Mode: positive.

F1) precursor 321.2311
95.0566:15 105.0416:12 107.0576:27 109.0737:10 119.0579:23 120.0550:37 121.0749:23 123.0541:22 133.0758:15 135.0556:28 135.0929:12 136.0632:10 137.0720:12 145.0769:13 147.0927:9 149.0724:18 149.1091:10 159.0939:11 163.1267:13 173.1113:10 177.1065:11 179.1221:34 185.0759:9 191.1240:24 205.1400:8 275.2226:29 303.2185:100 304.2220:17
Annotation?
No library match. No formula scored well. Fragments with one fitting formula: 133.0758 C8H9N2+, 120.0550 C6H6N3+. Elutes at 4.4 min.

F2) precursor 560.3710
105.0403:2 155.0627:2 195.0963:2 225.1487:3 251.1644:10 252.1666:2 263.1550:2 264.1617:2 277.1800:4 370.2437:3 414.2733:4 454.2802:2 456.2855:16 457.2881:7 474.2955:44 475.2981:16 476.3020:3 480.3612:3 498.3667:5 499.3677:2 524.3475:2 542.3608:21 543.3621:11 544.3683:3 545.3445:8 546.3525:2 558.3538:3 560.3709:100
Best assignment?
Ion formula probably C31H50N3O6+. Confidence 0.50. Elutes at 4.4 min.
Annotated peaks: 560.3709 = precursor | 546.3525 = C30H48N3O6+ | 545.3445 = C30H47N3O6+• | 542.3608 = C31H48N3O5+ | 524.3475 = C31H46N3O4+ | 474.2955 = C26H40N3O5+ | 456.2855 = C26H38N3O4+ | 414.2733 = C24H36N3O3+ | 277.1800 = C17H25O3+ | 263.1550 = C18H19N2+ | 251.1644 = C15H23O3+ | 225.1487 = C13H21O3+

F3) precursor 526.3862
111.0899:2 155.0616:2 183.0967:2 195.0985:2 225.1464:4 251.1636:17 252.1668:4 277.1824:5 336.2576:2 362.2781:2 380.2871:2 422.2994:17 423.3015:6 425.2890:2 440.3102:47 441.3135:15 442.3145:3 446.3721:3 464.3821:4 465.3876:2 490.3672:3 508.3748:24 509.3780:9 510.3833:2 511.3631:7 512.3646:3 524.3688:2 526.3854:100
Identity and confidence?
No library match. Tentative formulas, best first: C28H52N3O6+ (score 0.63, explains 83%). The first would be C28H51N3O6 as [M+H]+. If C28H52N3O6+: peaks explained: 508.3748 C28H50N3O5+, 440.3102 C23H42N3O5+, 425.2890 C24H41O6+, 422.2994 C23H40N3O4+, 251.1636 C15H23O3+, 195.0985 C6H15N2O5+. Precursor loses H2O to 508.3748. Elutes at 4.4 min.

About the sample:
Sample origin: Lepiota spheniscuspora
MS platform: impact HD
Run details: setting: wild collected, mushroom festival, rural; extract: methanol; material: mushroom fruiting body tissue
Study: Mount Pisgah Mushrooms 2019 Samples
Keywords: Mushrooms, Mount Pisgah
